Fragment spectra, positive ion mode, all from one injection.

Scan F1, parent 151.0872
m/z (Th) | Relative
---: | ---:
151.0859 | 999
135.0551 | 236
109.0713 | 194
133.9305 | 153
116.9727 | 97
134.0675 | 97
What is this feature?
Tentative composition C8H11N2O+. Eluted at 12.5 min.

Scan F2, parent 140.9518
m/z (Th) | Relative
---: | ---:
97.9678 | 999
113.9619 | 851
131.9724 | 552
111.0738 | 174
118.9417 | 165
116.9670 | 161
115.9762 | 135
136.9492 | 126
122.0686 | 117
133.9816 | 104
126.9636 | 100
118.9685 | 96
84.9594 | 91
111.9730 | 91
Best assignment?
Likely inorganic or metal-containing ion. Eluted at 15.0 min.

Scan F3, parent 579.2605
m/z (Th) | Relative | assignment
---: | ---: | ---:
535.2720 | 999 | C33H35N4O3+ (loss of CO2)
536.2715 | 370 | 
579.2587 | 240 | precursor
577.4191 | 205 | 
576.4113 | 173 | 
366.8895 | 109 | 
447.2143 | 103 | 
532.8602 | 92 | 
506.2311 | 86 | C33H32NO4+ (loss of CH3N3O)
314.9883 | 83 | 
477.8361 | 81 | 
450.7991 | 75 | 
537.2707 | 75 | 
193.1372 | 73 | 
Which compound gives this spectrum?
Tentative composition C34H35N4O5+. Eluted at 8.8 min.

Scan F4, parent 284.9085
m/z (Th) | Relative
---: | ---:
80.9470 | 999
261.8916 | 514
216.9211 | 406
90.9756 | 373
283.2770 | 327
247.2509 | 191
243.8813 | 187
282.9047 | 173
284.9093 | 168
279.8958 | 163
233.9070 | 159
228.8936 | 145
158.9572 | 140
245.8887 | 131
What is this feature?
Tentative composition C8HN2O4S3+. Much of the strong signal is not assigned to this ion. Eluted at 14.4 min.

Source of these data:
Organism or sample type: Citrus sinensis
Mass spectrometer: maXis 4G
Preparation in this study: Plant tissue extracted with ethanol; LC-MS on a Bruker maXis 4G QTOF, samples run in plates.
Study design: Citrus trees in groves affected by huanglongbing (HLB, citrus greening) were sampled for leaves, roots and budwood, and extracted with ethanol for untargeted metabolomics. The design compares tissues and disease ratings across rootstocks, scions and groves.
Material: Leaf
Strain: Valencia
Genotype: rootstock: Swingle
Hlb disease rating: 3
Dataset: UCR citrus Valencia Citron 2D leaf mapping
